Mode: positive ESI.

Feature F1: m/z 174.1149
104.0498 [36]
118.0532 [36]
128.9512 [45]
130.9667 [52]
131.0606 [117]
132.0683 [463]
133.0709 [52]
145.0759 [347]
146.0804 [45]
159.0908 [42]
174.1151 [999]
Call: Small ions: 104.0498 C7H6N+. Observed at 2.7 min.

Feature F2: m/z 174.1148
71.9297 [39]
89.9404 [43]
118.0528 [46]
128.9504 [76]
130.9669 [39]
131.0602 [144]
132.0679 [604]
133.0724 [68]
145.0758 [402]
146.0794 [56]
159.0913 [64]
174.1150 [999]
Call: No confident match or formula. Observed at 3.1 min.

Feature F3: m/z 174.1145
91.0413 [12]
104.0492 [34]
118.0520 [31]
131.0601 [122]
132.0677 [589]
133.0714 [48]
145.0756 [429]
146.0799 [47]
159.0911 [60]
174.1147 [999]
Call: Small ions: 104.0492 C7H6N+. Observed at 4.2 min.

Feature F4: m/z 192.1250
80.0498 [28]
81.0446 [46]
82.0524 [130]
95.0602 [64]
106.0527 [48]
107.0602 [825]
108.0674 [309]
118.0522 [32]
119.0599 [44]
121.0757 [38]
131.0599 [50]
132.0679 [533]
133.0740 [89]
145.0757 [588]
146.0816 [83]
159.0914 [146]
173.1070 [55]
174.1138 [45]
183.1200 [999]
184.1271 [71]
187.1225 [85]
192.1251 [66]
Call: Small ions: 131.0599 C8H7N2+, 95.0602 C5H7N2+. Observed at 4.3 min.

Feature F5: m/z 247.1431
81.0444 [166] = C4H5N2+ (loss of C10H14O2)
82.0522 [332]
95.0603 [136] = C5H7N2+ (loss of C9H12O2)
106.0523 [76]
107.0600 [361] = C6H7N2+ (loss of C8H12O2)
108.0678 [635]
119.0603 [283] = C7H7N2+ (loss of C7H12O2)
120.0798 [64] = C8H10N+ (loss of C6H9NO2)
121.0757 [314]
122.0828 [71]
133.0752 [134]
135.0909 [67]
145.0754 [77]
161.1063 [96]
199.0532 [72]
229.1332 [82] = C14H17N2O+ (loss of H2O)
230.1416 [62]
238.1381 [202]
239.1456 [191]
240.1532 [69]
245.1282 [100]
247.1438 [999] = C14H19N2O2+ (precursor)
Call: Best ion formula, uncertain: C14H19N2O2+. Observed at 4.4 min.

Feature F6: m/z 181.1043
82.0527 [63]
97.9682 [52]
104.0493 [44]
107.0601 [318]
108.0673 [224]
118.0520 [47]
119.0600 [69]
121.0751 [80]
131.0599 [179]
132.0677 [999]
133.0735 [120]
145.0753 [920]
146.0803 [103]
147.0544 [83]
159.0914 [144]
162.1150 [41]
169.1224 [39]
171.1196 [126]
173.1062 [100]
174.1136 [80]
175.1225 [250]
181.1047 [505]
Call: No confident match or formula. Observed at 4.4 min.

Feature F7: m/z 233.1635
82.0524 [92]
95.0598 [51] = C5H7N2+ (loss of C9H14O)
107.0600 [152] = C6H7N2+ (loss of C8H14O)
108.0682 [289]
119.0595 [69] = C7H7N2+ (loss of C7H14O)
121.0753 [62]
122.0711 [252]
132.0682 [401]
133.0745 [59]
145.0757 [241]
159.0921 [68]
174.1149 [999]
226.1608 [45]
231.1485 [130]
233.1635 [92] = C14H21N2O+ (precursor)
Call: Likely formula C14H20N2O ([M+H]+, ion C14H21N2O+). Observed at 4.5 min.

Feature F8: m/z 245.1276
81.0449 [155] = C4H5N2+ (loss of C10H12O2)
82.0524 [351]
95.0601 [226] = C5H7N2+ (loss of C9H10O2)
107.0601 [600] = C6H7N2+ (loss of C8H10O2)
108.0679 [999]
109.0736 [116]
119.0604 [302] = C7H7N2+ (loss of C7H10O2)
121.0759 [334]
132.0682 [131]
133.0757 [157]
145.0761 [134]
183.1195 [176]
229.1329 [149]
230.1414 [114]
234.1596 [184]
235.1657 [105]
237.1304 [146]
238.1383 [385]
239.1462 [341]
243.1493 [236]
243.1759 [170]
245.1278 [189] = C14H17N2O2+ (precursor)
Call: [M+H]+ of C14H16N2O2; a weak lead is Imiloxan, CCn1ccnc1CC1COc2ccccc2O1 or something close to it. Observed at 4.6 min.
Candidates for C14H16N2O2 [M+H]+, with the chance of each: Imiloxan, CCn1ccnc1CC1COc2ccccc2O1 (25%); not listed (75%)

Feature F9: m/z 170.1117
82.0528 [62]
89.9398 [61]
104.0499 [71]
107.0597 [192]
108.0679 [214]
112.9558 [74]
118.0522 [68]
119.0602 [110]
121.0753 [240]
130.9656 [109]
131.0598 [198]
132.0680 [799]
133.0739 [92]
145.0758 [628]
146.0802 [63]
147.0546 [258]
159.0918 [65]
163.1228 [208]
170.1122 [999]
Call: No confident match or formula. Observed at 4.6 min.

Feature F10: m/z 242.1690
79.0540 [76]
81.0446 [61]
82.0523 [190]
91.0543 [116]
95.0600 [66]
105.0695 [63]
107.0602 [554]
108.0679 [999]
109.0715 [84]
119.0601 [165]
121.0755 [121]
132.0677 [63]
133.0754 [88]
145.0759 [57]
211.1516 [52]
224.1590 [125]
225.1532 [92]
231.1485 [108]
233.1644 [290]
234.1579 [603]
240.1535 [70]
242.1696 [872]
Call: Precursor loses H2O to 224.1590. Small ions: 95.0600 C5H7N2+, 81.0446 C4H5N2+, 79.0540 C6H7+. Observed at 4.7 min.

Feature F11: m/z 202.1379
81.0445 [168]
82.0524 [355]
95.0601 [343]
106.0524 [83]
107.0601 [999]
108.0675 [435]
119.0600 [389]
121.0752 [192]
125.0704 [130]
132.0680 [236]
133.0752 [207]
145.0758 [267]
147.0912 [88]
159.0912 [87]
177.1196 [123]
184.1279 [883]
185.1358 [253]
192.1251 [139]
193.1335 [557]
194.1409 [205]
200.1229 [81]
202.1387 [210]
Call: Precursor loses H2O to 184.1279. Observed at 4.7 min.

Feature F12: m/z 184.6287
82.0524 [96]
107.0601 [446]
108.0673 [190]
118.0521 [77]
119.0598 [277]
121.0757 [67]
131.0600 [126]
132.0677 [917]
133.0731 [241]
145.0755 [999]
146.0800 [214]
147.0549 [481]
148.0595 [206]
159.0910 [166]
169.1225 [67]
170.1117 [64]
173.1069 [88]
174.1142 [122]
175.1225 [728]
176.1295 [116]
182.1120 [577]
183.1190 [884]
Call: Unknown. Observed at 4.7 min.

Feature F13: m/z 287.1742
81.0448 [56] = C4H5N2+
82.0524 [134]
95.0598 [54] = C5H7N2+ (loss of C12H16O2)
107.0600 [287] = C6H7N2+ (loss of C11H16O2)
108.0679 [519]
109.0740 [59]
119.0607 [96] = C7H7N2+ (loss of C10H16O2)
121.0752 [84]
122.0824 [52]
132.0674 [78]
133.0752 [77]
145.0751 [87]
159.0916 [52]
174.1152 [59]
269.1624 [55] = C17H21N2O+ (loss of H2O)
285.1677 [55]
287.1750 [999]
Call: Likely formula C17H22N2O2 ([M+H]+, ion C17H23N2O2+). Observed at 4.7 min.

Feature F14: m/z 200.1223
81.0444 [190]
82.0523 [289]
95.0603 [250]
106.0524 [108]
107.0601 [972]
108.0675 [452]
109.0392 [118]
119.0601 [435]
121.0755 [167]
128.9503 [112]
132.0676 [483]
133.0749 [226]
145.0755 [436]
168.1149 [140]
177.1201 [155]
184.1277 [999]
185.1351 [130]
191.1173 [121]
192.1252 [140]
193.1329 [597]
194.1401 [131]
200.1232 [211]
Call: Small ions: 95.0603 C5H7N2+, 81.0444 C4H5N2+. Observed at 4.7 min.

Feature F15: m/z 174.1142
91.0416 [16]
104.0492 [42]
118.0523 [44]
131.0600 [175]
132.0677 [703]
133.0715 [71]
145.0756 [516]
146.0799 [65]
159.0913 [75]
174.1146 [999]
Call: Small ions: 131.0600 C8H7N2+, 104.0492 C7H6N+. Observed at 4.7 min.

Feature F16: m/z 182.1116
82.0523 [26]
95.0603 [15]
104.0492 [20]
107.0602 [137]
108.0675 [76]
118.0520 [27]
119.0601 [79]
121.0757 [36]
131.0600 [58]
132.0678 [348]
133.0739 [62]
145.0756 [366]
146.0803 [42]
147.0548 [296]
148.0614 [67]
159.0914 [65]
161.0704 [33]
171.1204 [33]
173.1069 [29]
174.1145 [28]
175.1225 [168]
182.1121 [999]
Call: No confident match or formula. Observed at 4.7 min.

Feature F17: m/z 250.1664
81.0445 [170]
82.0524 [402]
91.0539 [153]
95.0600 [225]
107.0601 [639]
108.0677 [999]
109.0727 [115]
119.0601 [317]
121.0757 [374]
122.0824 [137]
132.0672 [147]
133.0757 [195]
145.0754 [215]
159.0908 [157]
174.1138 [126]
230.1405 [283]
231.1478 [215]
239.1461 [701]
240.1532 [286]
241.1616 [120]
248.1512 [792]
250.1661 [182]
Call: Small ions: 107.0601 C6H7N2+, 95.0600 C5H7N2+, 81.0445 C4H5N2+. Observed at 4.7 min.

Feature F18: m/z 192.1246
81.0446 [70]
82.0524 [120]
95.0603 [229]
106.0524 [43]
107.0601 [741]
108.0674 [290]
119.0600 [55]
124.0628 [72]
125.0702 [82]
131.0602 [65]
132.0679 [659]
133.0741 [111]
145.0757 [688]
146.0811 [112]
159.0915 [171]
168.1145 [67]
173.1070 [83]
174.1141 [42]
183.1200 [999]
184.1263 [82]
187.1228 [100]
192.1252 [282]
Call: Small ions: 119.0600 C7H7N2+, 107.0601 C6H7N2+, 95.0603 C5H7N2+, 81.0446 C4H5N2+. Observed at 4.7 min.

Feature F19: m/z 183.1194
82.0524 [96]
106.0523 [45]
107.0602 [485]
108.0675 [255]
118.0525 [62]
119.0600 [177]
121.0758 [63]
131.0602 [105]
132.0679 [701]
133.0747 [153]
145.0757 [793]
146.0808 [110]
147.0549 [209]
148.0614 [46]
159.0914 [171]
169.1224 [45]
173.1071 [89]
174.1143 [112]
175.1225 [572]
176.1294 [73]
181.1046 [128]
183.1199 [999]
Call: Unknown. Observed at 4.8 min.

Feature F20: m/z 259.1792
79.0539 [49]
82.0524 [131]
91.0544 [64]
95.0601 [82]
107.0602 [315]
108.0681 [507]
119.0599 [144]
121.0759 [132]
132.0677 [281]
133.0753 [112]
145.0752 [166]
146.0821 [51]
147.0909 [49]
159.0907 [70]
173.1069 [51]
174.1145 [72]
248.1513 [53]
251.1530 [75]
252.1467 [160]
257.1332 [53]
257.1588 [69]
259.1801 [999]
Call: Tentative formulas, best first: C16H23N2O+ (score 0.75, explains 76%). The first would be C16H22N2O as [M+H]+. If C16H23N2O+: fragments: 173.1069 C11H13N2+, 119.0599 C7H7N2+, 107.0602 C6H7N2+, 95.0601 C5H7N2+, 91.0544 C7H7+, 79.0539 C6H7+. Observed at 4.8 min.

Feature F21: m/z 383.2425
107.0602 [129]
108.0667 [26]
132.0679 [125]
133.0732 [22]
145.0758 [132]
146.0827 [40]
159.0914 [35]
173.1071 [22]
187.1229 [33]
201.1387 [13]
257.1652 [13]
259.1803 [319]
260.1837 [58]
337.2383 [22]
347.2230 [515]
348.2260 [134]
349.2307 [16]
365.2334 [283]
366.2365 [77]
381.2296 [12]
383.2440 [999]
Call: Precursor loses H2O to 365.2334, 2 H2O to 347.2230. Observed at 4.8 min.

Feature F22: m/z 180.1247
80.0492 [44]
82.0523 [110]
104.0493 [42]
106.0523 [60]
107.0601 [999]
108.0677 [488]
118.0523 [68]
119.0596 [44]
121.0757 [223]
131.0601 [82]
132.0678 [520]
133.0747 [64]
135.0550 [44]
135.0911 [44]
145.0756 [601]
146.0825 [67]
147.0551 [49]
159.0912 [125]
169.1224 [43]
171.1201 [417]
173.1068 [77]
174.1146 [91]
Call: Small ions: 107.0601 C6H7N2+. Observed at 4.8 min.

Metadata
Organism or sample type: Spongionella (sponge)
Material: frozen sponge tissue
Extract: dichloromethane-methanol (1:1)
Method: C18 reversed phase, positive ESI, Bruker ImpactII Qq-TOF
Setting: Solomon Islands
Study: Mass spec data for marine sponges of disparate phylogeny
Tags: Marine sponge, Natural products
Accession: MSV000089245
